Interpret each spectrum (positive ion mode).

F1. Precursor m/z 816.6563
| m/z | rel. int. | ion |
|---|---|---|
| 81.0700 | 150 | C6H9+ |
| 93.0699 | 90 | C7H9+ |
| 95.0855 | 170 | C7H11+ |
| 97.1012 | 85 | C7H13+ |
| 109.1012 | 87 | C8H13+ |
| 119.0854 | 112 | C9H11+ |
| 121.1011 | 85 | C9H13+ |
| 133.1011 | 93 | C10H13+ |
| 245.2261 | 101 | C18H29+ |
| 262.2525 | 747 | C18H32N+ |
| 263.2355 | 91 | C18H31O+ |
| 263.2562 | 131 |  |
| 280.2629 | 618 | C18H34NO+ |
| 281.2668 | 125 |  |
| 298.2732 | 239 | C18H36NO2+ |
| 356.3523 | 89 | C22H46NO2+ |
| 618.5819 | 196 | C40H76NO3+ |
| 619.5856 | 111 |  |
| 636.5925 | 999 | C40H78NO4+ |
| 637.5956 | 518 | C44H77O2+ |
| 654.6024 | 246 | C40H80NO5+ |
| 655.6063 | 140 | C44H79O3+ |
Call: A weak lead: HexCer 40:1;O4, C46H89NO10, [M+H]+. Confidence 0.66. Elutes at 6.1 min.

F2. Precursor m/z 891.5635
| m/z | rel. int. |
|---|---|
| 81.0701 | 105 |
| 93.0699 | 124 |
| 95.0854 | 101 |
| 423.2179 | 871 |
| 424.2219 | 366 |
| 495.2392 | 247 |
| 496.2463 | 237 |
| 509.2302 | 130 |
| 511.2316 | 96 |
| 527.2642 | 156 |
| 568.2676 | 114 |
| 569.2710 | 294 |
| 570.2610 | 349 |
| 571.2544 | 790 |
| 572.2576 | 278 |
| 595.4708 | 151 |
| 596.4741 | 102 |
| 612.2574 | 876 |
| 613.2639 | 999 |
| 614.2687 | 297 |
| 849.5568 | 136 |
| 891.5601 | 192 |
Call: Fragments with one fitting formula: 95.0854 C7H11+, 93.0699 C7H9+, 81.0701 C6H9+. No formula scored well. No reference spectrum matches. Elutes at 6.1 min.

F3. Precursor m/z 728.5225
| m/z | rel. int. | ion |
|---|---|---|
| 79.0544 | 116 | C6H7+ |
| 81.0701 | 561 | C6H9+ |
| 83.0856 | 123 | C6H11+ |
| 91.0543 | 86 | C7H7+ |
| 93.0699 | 195 | C7H9+ |
| 95.0855 | 515 | C7H11+ |
| 97.1011 | 79 | C7H13+ |
| 107.0855 | 132 | C8H11+ |
| 109.1012 | 226 | C8H13+ |
| 119.0856 | 80 | C9H11+ |
| 121.1012 | 140 | C9H13+ |
| 123.1169 | 137 | C9H15+ |
| 133.1012 | 90 | C10H13+ |
| 135.1168 | 96 | C10H15+ |
| 169.0260 | 158 | C4H10O5P+ |
| 263.2361 | 93 | C18H31O+ |
| 573.4877 | 157 | C37H65O4+ |
| 575.5027 | 163 | C37H67O4+ |
| 598.4924 | 82 |  |
| 599.5030 | 999 | C39H67O4+ |
| 600.5067 | 528 |  |
| 601.5146 | 172 |  |
Call: Likely CCCCCC=CCC=CCCCCCCCC(=O)OCC(COP(=O)(O)OC)OC(=O)CCCCCCCC=CCC=CCCCCC or a close isomer (C40H71O8P, [M+NH4]+). Confidence 0.72. Elutes at 6.1 min.
Structure candidates for C40H71O8P [M+NH4]+, most likely first: CCCCCC=CCC=CCCCCCCCC(=O)OCC(COP(=O)(O)OC)OC(=O)CCCCCCCC=CCC=CCCCCC (72%); CCC=CCC=CCC=CCCCCCCCCCC(=O)OC(COC(=O)CCCCCCCC=CCCCCCC)COP(=O)(O)OC (3%); not listed (25%)

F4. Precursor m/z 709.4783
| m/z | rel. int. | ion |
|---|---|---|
| 79.0543 | 75 | C6H7+ |
| 81.0701 | 232 | C6H9+ |
| 83.0856 | 50 | C6H11+ |
| 85.1012 | 55 | C6H13+ |
| 91.0542 | 43 | C7H7+ |
| 93.0701 | 89 | C7H9+ |
| 95.0856 | 244 | C7H11+ |
| 107.0856 | 49 | C8H11+ |
| 109.1012 | 106 | C8H13+ |
| 121.1012 | 65 | C9H13+ |
| 123.1170 | 50 | C9H15+ |
| 134.9817 | 999 | CH5NaO4P+ |
| 439.2076 | 43 |  |
| 453.2361 | 47 | C22H39NaO6P+ |
| 495.2660 | 69 |  |
| 575.5027 | 148 |  |
| 576.5073 | 77 |  |
| 596.4708 | 61 |  |
| 597.4852 | 710 |  |
| 598.4889 | 318 |  |
| 599.5010 | 195 | C37H68NaO4+ |
| 709.4788 | 227 | precursor |
Call: Likely formula C38H71O8P ([M+Na]+, ion C38H71NaO8P+). Class: Glycerophospholipids. Confidence 0.94. Elutes at 6.1 min.
Structure candidates for C38H71O8P [M+Na]+, most likely first: CCCCCC=CCC=CCCCCCCCC(=O)OC(COC(=O)CCCCCCCCCCCCCCC)COP(=O)(O)OC (18%); CCCCCCC=CCC=CCCCCCCCC(=O)OC(COC(=O)CCCCCCCCCCCCCC)COP(=O)(O)OC (4%); CCCCC=CCC=CCCCCCCCC(=O)OC(COC(=O)CCCCCCCCCCCCCCCC)COP(=O)(O)OC (3%); CCCCCC=CCC=CCCCCCCCCCC(=O)OC(COC(=O)CCCCCCCCCCCCC)COP(=O)(O)OC (3%); CCCCCC=CCC=CCCCCCCCC(=O)OCC(COP(=O)(O)OC)OC(=O)CCCCCCCCCCCCCCC (in silico) (3%); not listed (69%)

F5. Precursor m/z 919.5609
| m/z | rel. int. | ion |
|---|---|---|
| 511.2429 | 91 | C28H35N2O7+ |
| 512.2452 | 59 | C32H34NO5+ |
| 515.2678 | 47 |  |
| 539.2257 | 137 | C28H33N3O8+• |
| 540.2400 | 53 | C33H34NO6+ |
| 549.2195 | 45 |  |
| 553.2601 | 91 | C35H37O6+ |
| 567.2378 | 65 | C35H35O7+ |
| 571.2532 | 209 | C32H35N4O6+ |
| 572.2618 | 49 | C34H38NO7+ |
| 581.2399 | 999 | C33H33N4O6+ |
| 582.2426 | 392 |  |
| 599.2499 | 540 | C33H35N4O7+ |
| 600.2517 | 186 |  |
| 609.2505 | 66 | C37H37O8+ |
| 641.2595 | 182 | C35H37N4O8+ |
| 642.2751 | 56 |  |
| 859.5358 | 228 | C53H71N4O6+ (loss of C2H4O2) |
| 860.5482 | 161 |  |
| 877.5477 | 161 | C53H73N4O7+ (loss of C2H2O) |
| 878.5473 | 100 | C54H74N2O8+• |
Call: Best ion formula, uncertain: C55H75N4O8+. This scan alone may not settle the call. Confidence 0.69. Elutes at 6.1 min.

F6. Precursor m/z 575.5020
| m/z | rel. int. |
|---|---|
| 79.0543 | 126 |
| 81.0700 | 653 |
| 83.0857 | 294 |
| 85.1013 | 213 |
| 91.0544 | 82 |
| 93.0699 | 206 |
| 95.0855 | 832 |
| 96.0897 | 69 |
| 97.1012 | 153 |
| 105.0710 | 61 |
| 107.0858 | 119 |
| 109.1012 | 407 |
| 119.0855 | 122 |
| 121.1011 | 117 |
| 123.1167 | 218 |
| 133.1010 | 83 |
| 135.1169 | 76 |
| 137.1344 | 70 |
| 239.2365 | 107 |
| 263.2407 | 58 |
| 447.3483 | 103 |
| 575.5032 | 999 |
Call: Ranked ion formulas (unconfirmed): C37H67O4+ (91% of fragment height). Assuming C37H67O4+: fragment formulas: 447.3483 C28H47O4+, 239.2365 C16H31O+, 135.1169 C10H15+, 133.1010 C10H13+, 123.1167 C9H15+, 121.1011 C9H13+, 119.0855 C9H11+, 109.1012 C8H13+, 107.0858 C8H11+, 97.1012 C7H13+, 95.0855 C7H11+, 93.0699 C7H9+, 91.0544 C7H7+, 85.1013 C6H13+, 83.0857 C6H11+, 81.0700 C6H9+, 79.0543 C6H7+. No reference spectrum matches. Elutes at 6.1 min.

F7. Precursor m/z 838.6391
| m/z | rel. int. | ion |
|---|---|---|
| 102.0686 | 13 |  |
| 117.0918 | 12 | C6H13O2+ |
| 500.3176 | 22 | C24H47NNaO8+ |
| 838.6380 | 999 | precursor |
Call: A weak lead: HexCer 40:1;O4, C46H89NO10, [M+Na]+. Another ion of the same compound would help confirm this. Confidence 0.63. Elutes at 6.2 min.

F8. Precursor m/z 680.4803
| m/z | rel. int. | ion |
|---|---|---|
| 327.0767 | 137 | C18H16O4P+ |
| 383.1410 | 355 | C22H24O4P+ |
| 384.1506 | 102 | C22H25O4P+• |
| 439.2032 | 721 | C26H32O4P+ |
| 440.2085 | 179 |  |
| 495.2658 | 999 | C30H40O4P+ |
| 496.2694 | 360 |  |
| 551.3293 | 548 | C34H48O4P+ |
| 552.3329 | 205 |  |
| 607.3921 | 476 | C38H56O4P+ (loss of C4H11N) |
| 608.3972 | 236 |  |
| 663.4542 | 275 | C42H64O4P+ (loss of NH3) |
| 664.4561 | 130 |  |
Call: [M+NH4]+ of C42H63O4P, probably Tris(2,4-di-tert-butylphenyl)phosphate, CC(C)(C)c1ccc(OP(=O)(Oc2ccc(C(C)(C)C)cc2C(C)(C)C)Oc2ccc(C(C)(C)C)cc2C(C)(C)C)c(C(C)(C)C)c1. Class: Organic phosphoric acids and derivatives. Confidence 0.85. Elutes at 6.2 min.
Structure candidates for C42H63O4P [M+NH4]+, most likely first: Tris(2,4-di-tert-butylphenyl)phosphate, CC(C)(C)c1ccc(OP(=O)(Oc2ccc(C(C)(C)C)cc2C(C)(C)C)Oc2ccc(C(C)(C)C)cc2C(C)(C)C)c(C(C)(C)C)c1 (85%); not listed (15%)

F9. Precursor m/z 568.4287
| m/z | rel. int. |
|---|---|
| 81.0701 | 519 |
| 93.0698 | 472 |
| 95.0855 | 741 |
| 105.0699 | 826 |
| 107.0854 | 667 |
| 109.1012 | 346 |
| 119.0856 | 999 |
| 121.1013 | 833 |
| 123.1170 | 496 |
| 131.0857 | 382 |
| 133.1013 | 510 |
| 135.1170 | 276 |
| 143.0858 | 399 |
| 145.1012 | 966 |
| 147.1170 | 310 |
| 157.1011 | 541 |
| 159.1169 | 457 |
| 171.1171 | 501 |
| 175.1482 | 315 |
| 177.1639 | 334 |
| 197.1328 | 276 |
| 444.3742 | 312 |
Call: Fragments with one fitting formula: 171.1171 C13H15+, 159.1169 C12H15+, 157.1011 C12H13+, 147.1170 C11H15+, 145.1012 C11H13+, 143.0858 C11H11+, 135.1170 C10H15+, 133.1013 C10H13+, 131.0857 C10H11+, 123.1170 C9H15+, 121.1013 C9H13+, 119.0856 C9H11+, 109.1012 C8H13+, 107.0854 C8H11+, 105.0699 C8H9+, 95.0855 C7H11+, 93.0698 C7H9+, 81.0701 C6H9+. Ranked ion formulas (unconfirmed): C36H59NO2P+ (100% of fragment height). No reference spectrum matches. Elutes at 6.2 min.

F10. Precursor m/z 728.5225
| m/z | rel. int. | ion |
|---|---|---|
| 79.0544 | 131 | C6H7+ |
| 81.0700 | 525 | C6H9+ |
| 83.0856 | 117 | C6H11+ |
| 91.0542 | 78 | C7H7+ |
| 93.0699 | 205 | C7H9+ |
| 95.0855 | 473 | C7H11+ |
| 105.0699 | 72 | C8H9+ |
| 107.0855 | 131 | C8H11+ |
| 109.1012 | 243 | C8H13+ |
| 119.0855 | 75 | C9H11+ |
| 121.1011 | 146 | C9H13+ |
| 123.1168 | 148 | C9H15+ |
| 133.1012 | 91 | C10H13+ |
| 135.1167 | 86 | C10H15+ |
| 169.0260 | 178 | C4H10O5P+ |
| 263.2364 | 89 | C18H31O+ |
| 573.4880 | 233 | C37H65O4+ |
| 575.5029 | 160 | C37H67O4+ |
| 598.4911 | 90 |  |
| 599.5030 | 999 | C39H67O4+ |
| 600.5065 | 518 |  |
| 601.5145 | 171 |  |
Call: Likely CCCCCC=CCC=CCCCCCCCC(=O)OCC(COP(=O)(O)OC)OC(=O)CCCCCCCC=CCC=CCCCCC or a close isomer (C40H71O8P, [M+NH4]+). Confidence 0.72. Elutes at 6.2 min.
Structure candidates for C40H71O8P [M+NH4]+, most likely first: CCCCCC=CCC=CCCCCCCCC(=O)OCC(COP(=O)(O)OC)OC(=O)CCCCCCCC=CCC=CCCCCC (72%); CCC=CCC=CCC=CCCCCCCCCCC(=O)OC(COC(=O)CCCCCCCC=CCCCCCC)COP(=O)(O)OC (3%); not listed (25%)

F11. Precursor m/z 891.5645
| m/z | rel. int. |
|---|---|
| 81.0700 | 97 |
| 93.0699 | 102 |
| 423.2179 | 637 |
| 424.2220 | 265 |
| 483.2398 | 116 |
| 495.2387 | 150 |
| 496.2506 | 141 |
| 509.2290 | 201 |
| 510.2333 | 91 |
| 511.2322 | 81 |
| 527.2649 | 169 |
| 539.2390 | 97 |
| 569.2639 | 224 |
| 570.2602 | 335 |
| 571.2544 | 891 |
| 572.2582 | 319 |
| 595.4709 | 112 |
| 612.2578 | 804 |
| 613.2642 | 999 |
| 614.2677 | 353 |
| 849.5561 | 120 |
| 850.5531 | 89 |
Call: Losses from the precursor: C2H2O to 849.5561. Fragments with one fitting formula: 93.0699 C7H9+, 81.0700 C6H9+. No formula scored well. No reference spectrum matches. Elutes at 6.2 min.

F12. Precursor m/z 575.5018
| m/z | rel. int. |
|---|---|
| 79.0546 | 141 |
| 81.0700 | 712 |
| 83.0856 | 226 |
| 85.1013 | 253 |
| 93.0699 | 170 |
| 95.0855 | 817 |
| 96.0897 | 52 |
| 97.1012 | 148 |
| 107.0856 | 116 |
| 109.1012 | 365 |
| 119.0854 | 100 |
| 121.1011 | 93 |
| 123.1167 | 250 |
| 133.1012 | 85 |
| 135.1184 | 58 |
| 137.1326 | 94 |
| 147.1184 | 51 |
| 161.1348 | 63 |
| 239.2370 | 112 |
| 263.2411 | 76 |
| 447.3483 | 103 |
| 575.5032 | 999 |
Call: Fragments with one fitting formula: 137.1326 C10H17+, 133.1012 C10H13+, 123.1167 C9H15+, 121.1011 C9H13+, 119.0854 C9H11+, 109.1012 C8H13+, 107.0856 C8H11+, 97.1012 C7H13+, 95.0855 C7H11+, 93.0699 C7H9+, 85.1013 C6H13+, 83.0856 C6H11+, 81.0700 C6H9+, 79.0546 C6H7+. Ranked ion formulas (unconfirmed): C37H67O4+ (88% of fragment height). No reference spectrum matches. Elutes at 6.2 min.

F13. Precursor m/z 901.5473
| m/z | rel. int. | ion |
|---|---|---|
| 83.0856 | 47 | C6H11+ |
| 499.2130 | 159 |  |
| 500.2183 | 62 |  |
| 501.2332 | 49 | C25H33N4O7+ |
| 517.2229 | 172 |  |
| 518.2274 | 97 | C29H32N3O6+ |
| 529.2230 | 177 |  |
| 530.2258 | 75 |  |
| 545.2180 | 829 | C33H29N4O4+ |
| 546.2209 | 334 |  |
| 547.2258 | 51 |  |
| 562.2183 | 48 |  |
| 563.2197 | 50 | C34H31N2O6+ |
| 573.2135 | 209 | C34H29N4O5+ |
| 574.2169 | 96 |  |
| 605.2394 | 999 | C35H33N4O6+ |
| 606.2423 | 439 |  |
| 607.2462 | 80 |  |
| 621.2343 | 110 | C35H33N4O7+ |
| 622.2377 | 116 |  |
| 623.2478 | 234 | C35H35N4O7+ |
| 624.2518 | 104 |  |
Call: Likely formula C55H72N4O7 ([M+H]+, ion C55H73N4O7+). Class: Tetrapyrroles and derivatives. Confidence 0.80. Elutes at 6.3 min.
Structure candidates for C55H72N4O7 [M+H]+, most likely first: C=Cc1c(C)c2cc3nc(c4c5[nH]c(cc6nc(cc1[nH]2)C(C=O)=C6CC)c(C)c5C(=O)C4(O)C(=O)OC)C(CCC(=O)OCC=C(C)CCCC(C)CCCC(C)CCCC(C)C)C3C (30%); not listed (70%)

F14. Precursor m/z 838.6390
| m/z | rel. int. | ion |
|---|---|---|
| 102.0683 | 6 |  |
| 117.0918 | 6 | C6H13O2+ |
| 500.3175 | 20 | C24H47NNaO8+ |
| 501.3286 | 6 |  |
| 838.6379 | 999 | precursor |
Call: Likely the lipid HexCer 40:1;O4 (C46H89NO10, [M+Na]+). Another ion of the same compound would help confirm this. Confidence 0.79. Elutes at 6.3 min.

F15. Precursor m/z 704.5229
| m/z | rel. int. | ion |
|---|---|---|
| 79.0544 | 46 | C6H7+ |
| 81.0700 | 287 | C6H9+ |
| 83.0857 | 104 | C6H11+ |
| 85.1013 | 90 | C6H13+ |
| 93.0699 | 69 | C7H9+ |
| 95.0856 | 294 | C7H11+ |
| 97.1013 | 55 | C7H13+ |
| 109.1012 | 155 | C8H13+ |
| 121.1011 | 43 | C9H13+ |
| 123.1168 | 93 | C9H15+ |
| 169.0260 | 105 | C4H10O5P+ |
| 239.2368 | 41 | C16H31O+ |
| 574.4901 | 62 |  |
| 575.5033 | 999 | C37H67O4+ |
| 576.5071 | 494 |  |
| 577.5096 | 66 |  |
Call: Tentatively CCCCCC=CCC=CCCCCCCCC(=O)OC(COC(=O)CCCCCCCCCCCCCCC)COP(=O)(O)OC or a related isomer (C38H71O8P, [M+NH4]+). Class: Glycerophospholipids. Confidence 0.54. Elutes at 6.3 min.
Structure candidates for C38H71O8P [M+NH4]+, most likely first: CCCCCC=CCC=CCCCCCCCC(=O)OC(COC(=O)CCCCCCCCCCCCCCC)COP(=O)(O)OC (54%); CCCCCC=CCC=CCCCCCCCC(=O)OCC(COP(=O)(O)OC)OC(=O)CCCCCCCCCCCCCCC (in silico) (4%); CCCCCC=CCCCCCCCC(=O)OCC(COP(=O)(O)OC)OC(=O)CCCCCCCC=CCCCCCCCCC (3%); not listed (39%)

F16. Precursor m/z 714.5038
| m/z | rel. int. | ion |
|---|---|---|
| 79.0551 | 177 | C6H7+ |
| 81.0700 | 747 | C6H9+ |
| 83.0857 | 154 | C6H11+ |
| 91.0552 | 100 | C7H7+ |
| 93.0697 | 261 | C7H9+ |
| 95.0855 | 617 | C7H11+ |
| 97.1021 | 109 | C7H13+ |
| 107.0854 | 225 | C8H11+ |
| 109.1012 | 331 | C8H13+ |
| 119.0867 | 90 |  |
| 121.1025 | 160 |  |
| 123.1168 | 157 | C9H15+ |
| 133.1028 | 108 |  |
| 135.1170 | 154 | C10H15+ |
| 155.0125 | 90 |  |
| 161.1346 | 91 |  |
| 263.2408 | 131 |  |
| 337.2785 | 100 | C24H35N+• |
| 447.3514 | 72 |  |
| 599.5034 | 999 |  |
| 600.5068 | 553 |  |
| 601.5219 | 105 |  |
Call: Best ion formula, uncertain: C39H73NO8P+. Confidence 0.83. Elutes at 6.3 min.

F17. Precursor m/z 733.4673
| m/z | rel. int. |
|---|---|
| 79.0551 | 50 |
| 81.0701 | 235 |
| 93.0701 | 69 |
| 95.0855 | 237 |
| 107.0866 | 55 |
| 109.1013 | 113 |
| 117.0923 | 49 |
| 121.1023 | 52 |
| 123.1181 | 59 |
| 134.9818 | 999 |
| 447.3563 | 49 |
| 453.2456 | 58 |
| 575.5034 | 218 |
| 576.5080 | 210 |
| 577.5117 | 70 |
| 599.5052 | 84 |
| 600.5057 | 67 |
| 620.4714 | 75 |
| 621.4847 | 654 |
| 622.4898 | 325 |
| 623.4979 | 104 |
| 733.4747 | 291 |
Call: Fragments with one fitting formula: 109.1013 C8H13+, 95.0855 C7H11+, 93.0701 C7H9+, 81.0701 C6H9+, 79.0551 C6H7+. No formula scored well. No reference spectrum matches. Elutes at 6.3 min.

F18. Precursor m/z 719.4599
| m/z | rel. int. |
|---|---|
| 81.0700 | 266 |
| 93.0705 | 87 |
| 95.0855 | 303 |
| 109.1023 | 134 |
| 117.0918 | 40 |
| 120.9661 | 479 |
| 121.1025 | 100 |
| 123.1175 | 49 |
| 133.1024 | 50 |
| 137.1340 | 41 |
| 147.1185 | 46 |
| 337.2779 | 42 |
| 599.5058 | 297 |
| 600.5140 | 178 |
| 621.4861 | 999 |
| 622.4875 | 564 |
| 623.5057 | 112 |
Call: Best ion formula, uncertain: C39H69NaO8P+. Elutes at 6.3 min.

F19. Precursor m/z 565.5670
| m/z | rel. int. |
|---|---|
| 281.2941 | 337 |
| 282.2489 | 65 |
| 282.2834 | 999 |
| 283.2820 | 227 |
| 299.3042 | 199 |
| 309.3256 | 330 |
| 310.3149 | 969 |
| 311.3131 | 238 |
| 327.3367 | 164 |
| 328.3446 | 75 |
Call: Best ion formula, uncertain: C36H73N2O2+. This scan alone may not settle the call. Much of the strong signal is not assigned to this ion. Elutes at 6.3 min.

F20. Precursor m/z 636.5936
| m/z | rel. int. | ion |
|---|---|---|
| 81.0707 | 61 | C6H9+ |
| 93.0709 | 49 | C7H9+ |
| 94.0660 | 43 | C6H8N+ |
| 95.0865 | 52 | C7H11+ |
| 121.1026 | 64 |  |
| 250.2530 | 106 | C17H32N+ |
| 262.2272 | 62 |  |
| 262.2525 | 999 | C18H32N+ |
| 263.2564 | 213 |  |
| 280.2679 | 106 |  |
| 310.3154 | 66 |  |
| 600.5722 | 85 | C40H74NO2+ (loss of 2 H2O) |
| 601.5881 | 51 |  |
| 618.5928 | 44 |  |
Call: A weak lead: Cer 40:2;O3, C40H77NO4, [M+H]+. Confidence 0.52. Elutes at 6.3 min.

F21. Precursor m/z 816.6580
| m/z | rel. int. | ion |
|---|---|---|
| 81.0701 | 154 | C6H9+ |
| 93.0699 | 85 | C7H9+ |
| 95.0856 | 170 | C7H11+ |
| 97.1013 | 82 | C7H13+ |
| 107.0855 | 78 | C8H11+ |
| 109.1012 | 100 | C8H13+ |
| 119.0856 | 107 | C9H11+ |
| 133.1029 | 89 |  |
| 245.2264 | 89 | C18H29+ |
| 262.2527 | 663 | C18H32N+ |
| 263.2606 | 119 |  |
| 280.2631 | 583 | C18H34NO+ |
| 281.2671 | 114 |  |
| 298.2737 | 215 | C18H36NO2+ |
| 356.3524 | 88 | C22H46NO2+ |
| 618.5820 | 192 | C40H76NO3+ |
| 619.5870 | 103 |  |
| 636.5929 | 999 | C40H78NO4+ |
| 637.5958 | 519 | C44H77O2+ |
| 638.5969 | 95 |  |
| 654.6037 | 232 | C40H80NO5+ |
| 655.6065 | 121 | C44H79O3+ |
Call: Likely formula C46H89NO10 ([M+H]+, ion C46H90NO10+). Confidence 0.85. Elutes at 6.3 min.

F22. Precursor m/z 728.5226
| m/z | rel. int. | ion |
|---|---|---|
| 79.0544 | 126 | C6H7+ |
| 81.0700 | 471 | C6H9+ |
| 83.0857 | 110 | C6H11+ |
| 93.0699 | 173 | C7H9+ |
| 95.0856 | 397 | C7H11+ |
| 105.0700 | 73 | C8H9+ |
| 107.0856 | 96 | C8H11+ |
| 109.1012 | 208 | C8H13+ |
| 113.0001 | 61 | CH6O4P+ |
| 119.0855 | 66 | C9H11+ |
| 121.1026 | 101 |  |
| 123.1168 | 108 | C9H15+ |
| 133.1015 | 85 | C10H13+ |
| 135.1185 | 71 |  |
| 169.0260 | 128 | C4H10O5P+ |
| 263.2362 | 81 | C18H31O+ |
| 573.4877 | 164 | C37H65O4+ |
| 575.5027 | 198 | C37H67O4+ |
| 598.4911 | 100 |  |
| 599.5031 | 999 | C39H67O4+ |
| 600.5069 | 465 |  |
| 601.5165 | 164 | C39H69O4+ |
Call: Likely CCCCCC=CCC=CCCCCCCCC(=O)OCC(COP(=O)(O)OC)OC(=O)CCCCCCCC=CCC=CCCCCC or a close isomer (C40H71O8P, [M+NH4]+). Confidence 0.71. Elutes at 6.3 min.
Structure candidates for C40H71O8P [M+NH4]+, most likely first: CCCCCC=CCC=CCCCCCCCC(=O)OCC(COP(=O)(O)OC)OC(=O)CCCCCCCC=CCC=CCCCCC (71%); CCC=CCC=CCC=CCCCCCCCCCC(=O)OC(COC(=O)CCCCCCCC=CCCCCCC)COP(=O)(O)OC (3%); not listed (26%)

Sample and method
Organism: Zea mays with Bacillus subtilis
Mass spectrometer: Q-Exactive
Preparation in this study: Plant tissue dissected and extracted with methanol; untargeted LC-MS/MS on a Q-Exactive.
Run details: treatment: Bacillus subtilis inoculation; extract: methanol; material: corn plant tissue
Dataset: Corn-Bacillus Interaction V
Repository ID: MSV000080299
